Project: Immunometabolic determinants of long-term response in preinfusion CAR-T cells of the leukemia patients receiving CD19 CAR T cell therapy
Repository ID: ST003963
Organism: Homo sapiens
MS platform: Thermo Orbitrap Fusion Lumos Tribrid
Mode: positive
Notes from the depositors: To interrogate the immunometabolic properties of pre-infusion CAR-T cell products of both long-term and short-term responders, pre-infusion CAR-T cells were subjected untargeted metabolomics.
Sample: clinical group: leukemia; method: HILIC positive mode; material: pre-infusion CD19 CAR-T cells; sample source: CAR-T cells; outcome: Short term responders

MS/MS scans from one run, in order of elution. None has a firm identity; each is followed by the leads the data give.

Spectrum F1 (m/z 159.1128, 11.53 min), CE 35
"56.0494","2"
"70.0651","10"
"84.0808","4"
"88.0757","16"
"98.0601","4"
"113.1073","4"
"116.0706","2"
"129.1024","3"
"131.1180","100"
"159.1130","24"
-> [M+H]+ of C7H14N2O2, probably 4-(2-hydroxyethyl)piperazine-1-carbaldehyde, O=CN1CCN(CCO)CC1. Class: Diazinanes. Estimated probability 0.74.
Candidates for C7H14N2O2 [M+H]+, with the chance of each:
- 4-(2-hydroxyethyl)piperazine-1-carbaldehyde, O=CN1CCN(CCO)CC1, p=0.74
- 1-(2-hydroxyethyl)-3-methylpiperazin-2-one, CC1NCCN(CCO)C1=O, p=0.03
- other, p=0.23
Peak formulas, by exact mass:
- m/z 159.1130 C7H15N2O2+ precursor
- m/z 131.1180 C6H15N2O+
- m/z 113.1073 C6H13N2+
- m/z 98.0601 C5H8NO+
- m/z 88.0757 C4H10NO+
- m/z 84.0808 C5H10N+
- m/z 70.0651 C4H8N+

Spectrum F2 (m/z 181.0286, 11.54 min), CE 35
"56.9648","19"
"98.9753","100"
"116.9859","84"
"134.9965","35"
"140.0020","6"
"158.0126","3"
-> Likely inorganic or metal-containing ion. Estimated probability 0.80.

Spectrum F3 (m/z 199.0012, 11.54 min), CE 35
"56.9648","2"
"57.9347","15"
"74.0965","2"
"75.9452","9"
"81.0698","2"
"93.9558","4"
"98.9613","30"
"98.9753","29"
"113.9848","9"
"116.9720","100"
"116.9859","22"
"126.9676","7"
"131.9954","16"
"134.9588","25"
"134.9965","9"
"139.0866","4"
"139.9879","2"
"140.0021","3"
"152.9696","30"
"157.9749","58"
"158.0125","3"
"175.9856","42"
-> Likely inorganic or metal-containing ion. Estimated probability 0.80.

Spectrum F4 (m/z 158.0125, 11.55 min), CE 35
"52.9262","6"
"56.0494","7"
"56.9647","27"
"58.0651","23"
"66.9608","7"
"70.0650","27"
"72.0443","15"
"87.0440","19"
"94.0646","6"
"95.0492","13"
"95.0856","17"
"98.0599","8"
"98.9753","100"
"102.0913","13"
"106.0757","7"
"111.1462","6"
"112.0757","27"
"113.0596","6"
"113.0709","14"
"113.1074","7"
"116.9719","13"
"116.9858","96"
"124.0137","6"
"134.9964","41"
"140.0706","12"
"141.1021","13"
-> Fragments with one fitting formula: 95.0492 C6H7O+.

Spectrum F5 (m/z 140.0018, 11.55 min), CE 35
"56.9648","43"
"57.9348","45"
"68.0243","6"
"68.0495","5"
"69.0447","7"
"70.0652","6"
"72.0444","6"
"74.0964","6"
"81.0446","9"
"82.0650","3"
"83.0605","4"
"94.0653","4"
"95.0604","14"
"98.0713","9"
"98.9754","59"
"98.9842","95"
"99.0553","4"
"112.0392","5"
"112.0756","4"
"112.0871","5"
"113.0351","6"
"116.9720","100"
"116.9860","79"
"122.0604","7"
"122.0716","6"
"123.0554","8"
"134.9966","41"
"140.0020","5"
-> Likely inorganic or metal-containing ion. Estimated probability 0.80.

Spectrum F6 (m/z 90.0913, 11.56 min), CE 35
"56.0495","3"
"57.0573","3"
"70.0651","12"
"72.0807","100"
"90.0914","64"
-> [M+H]+ of C4H11NO; best candidate, uncertain: Dimethylethanolamine, CN(C)CCO. Estimated probability 0.67.
Candidates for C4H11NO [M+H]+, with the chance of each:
- Dimethylethanolamine, CN(C)CCO, p=0.67
- other, p=0.33
Peak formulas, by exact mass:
- m/z 90.0914 C4H12NO+ precursor
- m/z 72.0807 C4H10N+

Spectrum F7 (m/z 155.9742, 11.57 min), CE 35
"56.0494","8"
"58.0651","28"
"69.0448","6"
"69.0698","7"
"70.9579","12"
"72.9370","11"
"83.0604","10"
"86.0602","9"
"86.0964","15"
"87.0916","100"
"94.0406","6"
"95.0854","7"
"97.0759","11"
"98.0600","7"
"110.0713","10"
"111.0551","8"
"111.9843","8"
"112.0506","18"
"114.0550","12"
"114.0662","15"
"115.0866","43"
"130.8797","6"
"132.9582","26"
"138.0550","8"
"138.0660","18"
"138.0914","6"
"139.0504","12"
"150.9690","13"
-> Not annotated.

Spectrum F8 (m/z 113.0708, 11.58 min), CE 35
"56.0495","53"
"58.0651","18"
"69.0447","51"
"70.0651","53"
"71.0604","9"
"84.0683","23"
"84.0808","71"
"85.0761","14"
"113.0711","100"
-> The ion is C5H9N2O+. Estimated probability 1.00. The spectrum may be mixed.
Peak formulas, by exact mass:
- m/z 113.0711 C5H9N2O+ precursor
- m/z 85.0761 C4H9N2+
- m/z 71.0604 C3H7N2+
- m/z 70.0651 C4H8N+
- m/z 69.0447 C3H5N2+
- m/z 58.0651 C3H8N+
- m/z 56.0495 C3H6N+

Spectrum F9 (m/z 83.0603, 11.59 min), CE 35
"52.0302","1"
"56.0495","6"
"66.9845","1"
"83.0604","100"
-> Ion C4H7N2+, likely [M+H]+ of C4H6N2; structure open. Estimated probability 0.81.
Candidates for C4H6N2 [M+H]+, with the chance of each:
- Fomepizole, Cc1cn[nH]c1, p=0.24
- 1-Methylimidazole, Cn1ccnc1, p=0.10
- 4-methylimidazole, Cc1cnc[nH]1, p=0.04
- other, p=0.62
Peak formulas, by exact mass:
- m/z 83.0604 C4H7N2+ precursor
- m/z 56.0495 C3H6N+

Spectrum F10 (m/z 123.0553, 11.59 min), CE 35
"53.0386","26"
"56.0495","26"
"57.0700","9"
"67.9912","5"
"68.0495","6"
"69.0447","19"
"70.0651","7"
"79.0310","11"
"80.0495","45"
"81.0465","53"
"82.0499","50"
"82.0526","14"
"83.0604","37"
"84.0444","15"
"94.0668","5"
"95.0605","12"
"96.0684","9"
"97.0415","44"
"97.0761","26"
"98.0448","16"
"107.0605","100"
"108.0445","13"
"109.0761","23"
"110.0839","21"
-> The ion is C6H7N2O+.

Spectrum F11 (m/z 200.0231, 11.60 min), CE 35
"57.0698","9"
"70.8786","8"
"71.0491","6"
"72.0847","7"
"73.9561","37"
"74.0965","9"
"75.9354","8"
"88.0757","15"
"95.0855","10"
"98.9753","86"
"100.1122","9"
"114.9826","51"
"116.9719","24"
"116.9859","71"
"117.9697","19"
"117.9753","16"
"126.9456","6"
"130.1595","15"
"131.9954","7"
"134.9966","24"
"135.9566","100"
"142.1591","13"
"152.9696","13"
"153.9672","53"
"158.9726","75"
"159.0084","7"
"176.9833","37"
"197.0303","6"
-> Likely inorganic or metal-containing ion. Estimated probability 0.80. The spectrum may be mixed.

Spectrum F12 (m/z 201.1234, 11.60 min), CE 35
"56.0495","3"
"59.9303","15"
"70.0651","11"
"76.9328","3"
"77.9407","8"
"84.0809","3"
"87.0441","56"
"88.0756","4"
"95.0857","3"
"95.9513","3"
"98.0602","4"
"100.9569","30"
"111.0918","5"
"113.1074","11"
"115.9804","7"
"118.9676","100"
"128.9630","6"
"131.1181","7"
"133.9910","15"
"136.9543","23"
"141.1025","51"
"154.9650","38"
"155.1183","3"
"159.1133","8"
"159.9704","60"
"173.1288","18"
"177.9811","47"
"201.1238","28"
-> Tentative composition C9H17N2O3+. Some main peaks are unassigned, so the spectrum may be mixed. The spectrum may be mixed.

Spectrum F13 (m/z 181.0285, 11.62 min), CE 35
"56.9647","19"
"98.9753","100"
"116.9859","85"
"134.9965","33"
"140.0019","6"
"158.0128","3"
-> Likely inorganic or metal-containing ion. Estimated probability 0.80.

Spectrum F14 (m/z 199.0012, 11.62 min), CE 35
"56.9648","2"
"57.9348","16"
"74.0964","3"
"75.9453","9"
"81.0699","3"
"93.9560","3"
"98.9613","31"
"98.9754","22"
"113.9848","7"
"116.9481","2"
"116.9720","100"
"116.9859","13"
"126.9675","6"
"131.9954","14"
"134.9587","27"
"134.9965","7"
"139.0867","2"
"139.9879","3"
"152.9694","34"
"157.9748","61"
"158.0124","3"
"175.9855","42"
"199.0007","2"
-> Likely inorganic or metal-containing ion. Estimated probability 0.80.

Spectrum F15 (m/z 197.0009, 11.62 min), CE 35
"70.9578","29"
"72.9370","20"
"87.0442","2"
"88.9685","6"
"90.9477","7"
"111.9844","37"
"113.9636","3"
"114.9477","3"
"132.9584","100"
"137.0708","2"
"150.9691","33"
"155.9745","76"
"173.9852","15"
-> Likely inorganic or metal-containing ion. Estimated probability 0.80.

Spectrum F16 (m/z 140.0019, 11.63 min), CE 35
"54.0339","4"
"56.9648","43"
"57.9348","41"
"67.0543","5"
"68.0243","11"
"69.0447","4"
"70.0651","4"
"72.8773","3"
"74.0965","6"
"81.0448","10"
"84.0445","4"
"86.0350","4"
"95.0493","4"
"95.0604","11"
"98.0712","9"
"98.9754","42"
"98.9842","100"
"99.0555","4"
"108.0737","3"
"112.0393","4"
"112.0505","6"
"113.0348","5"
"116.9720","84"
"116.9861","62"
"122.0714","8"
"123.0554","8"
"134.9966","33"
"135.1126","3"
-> Likely inorganic or metal-containing ion. Estimated probability 0.80.

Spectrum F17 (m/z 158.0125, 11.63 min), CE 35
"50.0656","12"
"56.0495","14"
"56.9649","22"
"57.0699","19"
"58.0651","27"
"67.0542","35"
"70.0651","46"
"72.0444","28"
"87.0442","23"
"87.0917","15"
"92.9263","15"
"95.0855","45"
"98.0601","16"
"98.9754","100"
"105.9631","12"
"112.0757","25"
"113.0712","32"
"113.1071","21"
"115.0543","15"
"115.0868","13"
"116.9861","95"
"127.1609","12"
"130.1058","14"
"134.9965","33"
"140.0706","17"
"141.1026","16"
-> Unassigned.

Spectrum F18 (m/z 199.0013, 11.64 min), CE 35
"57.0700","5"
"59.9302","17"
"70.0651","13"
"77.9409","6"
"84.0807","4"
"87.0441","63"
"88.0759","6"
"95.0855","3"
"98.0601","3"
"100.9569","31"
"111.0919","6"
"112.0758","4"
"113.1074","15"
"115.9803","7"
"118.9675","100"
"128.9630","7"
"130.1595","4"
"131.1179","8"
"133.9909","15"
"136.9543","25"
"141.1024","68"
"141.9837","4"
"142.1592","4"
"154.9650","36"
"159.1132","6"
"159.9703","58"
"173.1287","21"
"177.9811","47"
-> Likely inorganic or metal-containing ion. A better scan would help confirm this. Estimated probability 0.78.

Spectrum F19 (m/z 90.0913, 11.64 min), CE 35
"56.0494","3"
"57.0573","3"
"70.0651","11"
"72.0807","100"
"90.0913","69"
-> [M+H]+ of C4H11NO; best candidate, uncertain: Dimethylethanolamine, CN(C)CCO. Estimated probability 0.67.
Candidates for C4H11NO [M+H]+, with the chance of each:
- Dimethylethanolamine, CN(C)CCO, p=0.67
- other, p=0.33
Peak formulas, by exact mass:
- m/z 90.0913 C4H12NO+ precursor
- m/z 72.0807 C4H10N+
